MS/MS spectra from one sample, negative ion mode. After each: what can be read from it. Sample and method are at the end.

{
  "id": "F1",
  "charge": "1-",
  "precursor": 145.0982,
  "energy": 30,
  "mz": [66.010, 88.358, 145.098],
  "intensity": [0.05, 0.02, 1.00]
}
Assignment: Ion formula probably C6H13N2O2-. This scan alone may not settle the call. The spectrum may be mixed. Retention 7.1 min.

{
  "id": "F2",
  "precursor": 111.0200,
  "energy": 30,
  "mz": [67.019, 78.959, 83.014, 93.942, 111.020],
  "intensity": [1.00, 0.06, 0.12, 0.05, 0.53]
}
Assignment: Likely formula C4H4N2O2 ([M-H]-, ion C4H3N2O2-). The spectrum may be mixed. Retention 7.1 min.

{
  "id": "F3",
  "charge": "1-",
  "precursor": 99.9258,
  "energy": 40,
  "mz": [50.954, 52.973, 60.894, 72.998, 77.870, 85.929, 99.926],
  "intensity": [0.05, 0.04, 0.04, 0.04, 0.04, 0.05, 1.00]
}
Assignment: Likely inorganic or metal-containing ion. Retention 7.2 min.

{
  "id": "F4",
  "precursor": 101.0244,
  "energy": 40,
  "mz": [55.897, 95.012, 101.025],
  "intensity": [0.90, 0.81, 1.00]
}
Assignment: The ion is C4H5O3-. This scan alone may not settle the call. The spectrum may be mixed. Retention 7.2 min.

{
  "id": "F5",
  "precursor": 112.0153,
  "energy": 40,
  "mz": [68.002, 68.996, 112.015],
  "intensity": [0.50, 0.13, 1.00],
  "annotation": ["C2N2O-•", "", "C3H2N3O2- precursor"]
}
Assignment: Likely formula C3H3N3O2 ([M-H]-, ion C3H2N3O2-). The spectrum may be mixed. Retention 7.4 min.

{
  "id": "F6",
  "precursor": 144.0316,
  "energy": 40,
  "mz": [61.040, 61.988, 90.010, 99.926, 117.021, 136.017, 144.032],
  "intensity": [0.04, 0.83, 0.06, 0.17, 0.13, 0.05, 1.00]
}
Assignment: Ion formula probably C6H2N5-. Retention 7.5 min.

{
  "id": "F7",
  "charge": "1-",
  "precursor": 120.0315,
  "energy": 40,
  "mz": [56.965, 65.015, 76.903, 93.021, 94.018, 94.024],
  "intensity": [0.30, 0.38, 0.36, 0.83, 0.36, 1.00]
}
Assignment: Likely formula C4H3N5 ([M-H]-, ion C4H2N5-). Some main peaks are unassigned, so the spectrum may be mixed. Retention 7.5 min.

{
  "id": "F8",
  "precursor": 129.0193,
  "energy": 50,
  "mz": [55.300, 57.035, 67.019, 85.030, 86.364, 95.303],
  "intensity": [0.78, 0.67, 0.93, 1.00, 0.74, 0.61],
  "annotation": ["", "C3H5O- (C2O3 lost)", "C4H3O- (CH2O3 lost)", "C4H5O2- (CO2 lost)", "", ""]
}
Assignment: The ion is C5H5O4-. Retention 7.5 min.

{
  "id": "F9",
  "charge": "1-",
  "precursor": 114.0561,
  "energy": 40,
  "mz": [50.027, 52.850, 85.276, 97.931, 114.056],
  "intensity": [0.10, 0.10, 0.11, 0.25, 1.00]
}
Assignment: Ion formula probably C5H8NO2-. This scan alone may not settle the call. Retention 7.5 min.

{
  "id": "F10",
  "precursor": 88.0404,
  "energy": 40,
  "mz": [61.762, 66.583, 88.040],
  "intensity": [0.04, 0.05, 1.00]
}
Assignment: Ion formula probably C3H6NO2-. This scan alone may not settle the call. Retention 7.5 min.

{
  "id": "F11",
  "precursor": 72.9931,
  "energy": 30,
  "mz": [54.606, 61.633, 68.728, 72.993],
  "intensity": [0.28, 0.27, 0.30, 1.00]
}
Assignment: The ion is C2HO3-. This ion alone may not settle the call. The spectrum may be mixed. Retention 7.5 min.

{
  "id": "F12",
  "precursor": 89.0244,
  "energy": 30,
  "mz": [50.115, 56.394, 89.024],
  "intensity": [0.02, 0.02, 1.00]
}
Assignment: The ion is C3H5O3-. This scan alone may not settle the call. Retention 7.5 min.

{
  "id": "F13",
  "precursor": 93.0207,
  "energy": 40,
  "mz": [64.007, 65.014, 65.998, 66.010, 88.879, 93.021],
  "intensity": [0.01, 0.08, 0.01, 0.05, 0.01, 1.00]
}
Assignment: Likely formula C3H2N4 ([M-H]-, ion C3HN4-). Retention 7.6 min.

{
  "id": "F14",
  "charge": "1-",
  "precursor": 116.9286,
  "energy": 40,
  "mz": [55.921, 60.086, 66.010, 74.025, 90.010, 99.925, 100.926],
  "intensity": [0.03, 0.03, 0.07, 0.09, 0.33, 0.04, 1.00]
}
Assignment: Likely inorganic or metal-containing ion. This scan alone may not settle the call. Retention 7.6 min.

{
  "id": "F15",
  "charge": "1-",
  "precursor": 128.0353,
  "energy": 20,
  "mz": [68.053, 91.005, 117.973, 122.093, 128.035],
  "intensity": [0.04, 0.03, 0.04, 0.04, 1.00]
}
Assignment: Ion formula probably C5H6NO3-. Retention 7.6 min.

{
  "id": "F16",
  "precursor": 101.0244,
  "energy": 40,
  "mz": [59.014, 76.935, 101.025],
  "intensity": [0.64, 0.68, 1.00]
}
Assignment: Ion formula probably C4H5O3-. Possibly formed in the source. The spectrum may be mixed. Retention 7.6 min.

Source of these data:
MS platform: Thermo Orbitrap Exploris 120
Preparation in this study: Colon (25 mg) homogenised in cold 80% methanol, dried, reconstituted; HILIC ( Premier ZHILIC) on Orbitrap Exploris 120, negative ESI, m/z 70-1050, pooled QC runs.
Sample: run type: pooled QC; chromatography: HILIC; Premier ZHILIC column (2.1 × 100 mm, 1.7 μm); material: Colon
Title: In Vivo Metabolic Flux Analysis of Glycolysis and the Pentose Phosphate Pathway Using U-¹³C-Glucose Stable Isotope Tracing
